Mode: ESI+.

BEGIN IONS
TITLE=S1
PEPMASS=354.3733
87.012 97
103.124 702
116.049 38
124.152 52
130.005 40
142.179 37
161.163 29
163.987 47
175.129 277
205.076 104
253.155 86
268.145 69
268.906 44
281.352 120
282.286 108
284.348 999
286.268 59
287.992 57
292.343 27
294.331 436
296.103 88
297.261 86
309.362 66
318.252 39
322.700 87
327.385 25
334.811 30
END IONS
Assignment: Tentative composition C23H48NO+. This scan alone may not settle the call. Some main peaks are unassigned, so the spectrum may be mixed. RT = 897 s

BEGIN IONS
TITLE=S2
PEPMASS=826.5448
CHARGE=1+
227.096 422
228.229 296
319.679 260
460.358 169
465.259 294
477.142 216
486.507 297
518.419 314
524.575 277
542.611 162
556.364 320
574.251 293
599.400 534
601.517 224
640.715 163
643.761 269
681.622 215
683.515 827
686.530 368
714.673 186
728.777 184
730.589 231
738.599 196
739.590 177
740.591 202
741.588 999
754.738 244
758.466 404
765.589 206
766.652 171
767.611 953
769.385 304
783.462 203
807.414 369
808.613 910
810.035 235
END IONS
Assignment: Tentative composition C41H81NO13P+. Another ion of the same compound would help confirm this. Some main peaks are unassigned, so the spectrum may be mixed. RT = 898 s

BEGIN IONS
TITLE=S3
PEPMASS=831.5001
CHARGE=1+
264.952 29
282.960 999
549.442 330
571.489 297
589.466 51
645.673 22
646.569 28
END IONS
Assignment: The ion is C41H77NaO13P+. This scan alone may not settle the call. RT = 898 s

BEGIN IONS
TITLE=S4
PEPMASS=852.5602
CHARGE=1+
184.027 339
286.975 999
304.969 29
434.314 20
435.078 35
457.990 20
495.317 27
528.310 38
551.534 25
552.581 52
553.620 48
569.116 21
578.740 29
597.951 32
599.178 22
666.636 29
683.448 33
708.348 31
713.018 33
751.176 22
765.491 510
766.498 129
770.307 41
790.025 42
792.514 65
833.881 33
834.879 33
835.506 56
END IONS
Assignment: Tentative composition C48H79NNaO10+. Another ion of the same compound would help confirm this. RT = 903 s

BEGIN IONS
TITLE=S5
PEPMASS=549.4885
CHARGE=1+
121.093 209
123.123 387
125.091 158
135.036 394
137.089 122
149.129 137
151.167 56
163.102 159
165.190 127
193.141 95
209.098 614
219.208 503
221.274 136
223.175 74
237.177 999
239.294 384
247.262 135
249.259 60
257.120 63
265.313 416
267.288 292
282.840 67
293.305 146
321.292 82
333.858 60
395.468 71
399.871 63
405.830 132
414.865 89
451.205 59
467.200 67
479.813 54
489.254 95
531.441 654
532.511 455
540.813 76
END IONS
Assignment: The ion is C35H65O4+. This scan alone may not settle the call. Some main peaks are unassigned, so the spectrum may be mixed. RT = 906 s

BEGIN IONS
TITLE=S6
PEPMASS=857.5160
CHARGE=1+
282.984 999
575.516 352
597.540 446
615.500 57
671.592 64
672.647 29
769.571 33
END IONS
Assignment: Tentative composition C43H79NaO13P+. This scan alone may not settle the call. RT = 908 s

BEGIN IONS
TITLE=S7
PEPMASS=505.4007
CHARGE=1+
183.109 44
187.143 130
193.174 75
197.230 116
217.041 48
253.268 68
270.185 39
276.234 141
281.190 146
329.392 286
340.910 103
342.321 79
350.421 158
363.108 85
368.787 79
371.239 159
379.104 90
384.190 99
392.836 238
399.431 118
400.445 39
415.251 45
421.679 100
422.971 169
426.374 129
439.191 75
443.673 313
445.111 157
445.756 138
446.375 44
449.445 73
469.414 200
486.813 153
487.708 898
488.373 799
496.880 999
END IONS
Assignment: Tentative composition C30H53N2O4+. Some main peaks are unassigned, so the spectrum may be mixed. RT = 910 s

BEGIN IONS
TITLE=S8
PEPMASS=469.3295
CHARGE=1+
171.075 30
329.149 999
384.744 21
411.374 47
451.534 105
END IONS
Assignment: Tentative composition C28H46NaO4+. This scan alone may not settle the call. Some main peaks are unassigned, so the spectrum may be mixed. RT = 913 s

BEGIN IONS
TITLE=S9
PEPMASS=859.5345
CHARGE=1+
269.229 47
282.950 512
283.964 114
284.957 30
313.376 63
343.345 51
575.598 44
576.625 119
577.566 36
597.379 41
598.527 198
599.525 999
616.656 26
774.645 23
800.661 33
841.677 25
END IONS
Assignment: Tentative composition C50H76NaO10+. This scan alone may not settle the call. RT = 914 s

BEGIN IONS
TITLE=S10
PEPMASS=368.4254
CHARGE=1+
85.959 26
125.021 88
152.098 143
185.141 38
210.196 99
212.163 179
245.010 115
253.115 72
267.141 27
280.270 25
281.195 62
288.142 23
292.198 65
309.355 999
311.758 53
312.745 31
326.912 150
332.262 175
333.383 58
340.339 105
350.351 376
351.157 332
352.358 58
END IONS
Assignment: Tentative composition C25H54N+. Some main peaks are unassigned, so the spectrum may be mixed. RT = 919 s

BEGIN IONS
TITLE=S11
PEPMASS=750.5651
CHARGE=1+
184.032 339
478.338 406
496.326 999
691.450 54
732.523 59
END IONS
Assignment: Tentative composition C40H81NO9P+. This scan alone may not settle the call. Some main peaks are unassigned, so the spectrum may be mixed. RT = 920 s

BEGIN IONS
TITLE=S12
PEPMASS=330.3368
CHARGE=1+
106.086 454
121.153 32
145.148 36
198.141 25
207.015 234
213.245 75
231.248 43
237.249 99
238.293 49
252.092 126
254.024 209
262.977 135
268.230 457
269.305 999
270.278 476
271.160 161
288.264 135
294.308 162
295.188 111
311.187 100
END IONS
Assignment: Tentative composition C20H44NO2+. Some main peaks are unassigned, so the spectrum may be mixed. RT = 922 s

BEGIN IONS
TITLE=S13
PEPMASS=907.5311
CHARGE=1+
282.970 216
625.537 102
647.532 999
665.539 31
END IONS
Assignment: Likely formula C47H81O13P ([M+Na]+, ion C47H81NaO13P+). Class: Glycerophospholipids. This scan alone may not settle the call. RT = 923 s.
Annotated peaks: m/z 625.537 C36H74NaO6+

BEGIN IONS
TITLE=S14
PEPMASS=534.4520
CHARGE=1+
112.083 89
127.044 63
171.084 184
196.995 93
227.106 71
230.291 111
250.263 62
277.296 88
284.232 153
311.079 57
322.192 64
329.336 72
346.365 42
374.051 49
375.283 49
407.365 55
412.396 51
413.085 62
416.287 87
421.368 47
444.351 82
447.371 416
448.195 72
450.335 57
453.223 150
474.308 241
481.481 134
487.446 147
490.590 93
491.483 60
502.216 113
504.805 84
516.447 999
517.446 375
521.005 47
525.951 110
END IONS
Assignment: Tentative composition C33H60NO4+. RT = 930 s

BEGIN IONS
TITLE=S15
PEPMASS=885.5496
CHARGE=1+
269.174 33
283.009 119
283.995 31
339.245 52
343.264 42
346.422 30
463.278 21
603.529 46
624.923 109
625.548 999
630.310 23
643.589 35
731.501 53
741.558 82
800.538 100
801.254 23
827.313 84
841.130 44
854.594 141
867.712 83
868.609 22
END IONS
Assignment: Tentatively the lipid PI 38:5 (C47H81O13P, [M+H]+). This scan alone may not settle the call. RT = 933 s.
Annotated peaks: m/z 283.009 C11H7O9+ | m/z 343.264 C23H35O2+ | m/z 731.501 C43H72O7P+ (loss of C4H10O6)

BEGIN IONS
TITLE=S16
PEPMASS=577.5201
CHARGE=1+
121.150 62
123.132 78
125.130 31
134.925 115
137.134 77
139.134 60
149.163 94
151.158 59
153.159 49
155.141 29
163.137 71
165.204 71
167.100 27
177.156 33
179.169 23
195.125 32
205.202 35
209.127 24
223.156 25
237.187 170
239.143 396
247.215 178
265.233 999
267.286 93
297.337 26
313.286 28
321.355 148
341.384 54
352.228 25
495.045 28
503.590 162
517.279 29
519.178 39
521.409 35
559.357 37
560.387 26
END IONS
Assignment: The ion is C37H69O4+. This scan alone may not settle the call. Some main peaks are unassigned, so the spectrum may be mixed. RT = 937 s

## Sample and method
Organism or sample type: Homo sapiens
MS platform: LTQ Orbitrap Velos
Study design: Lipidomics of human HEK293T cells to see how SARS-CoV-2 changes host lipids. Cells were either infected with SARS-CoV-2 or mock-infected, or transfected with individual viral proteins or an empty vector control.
Sample: material: cells; time: 48 h; treatment: viral protein E plasmid; strain: HEK293T
Dataset: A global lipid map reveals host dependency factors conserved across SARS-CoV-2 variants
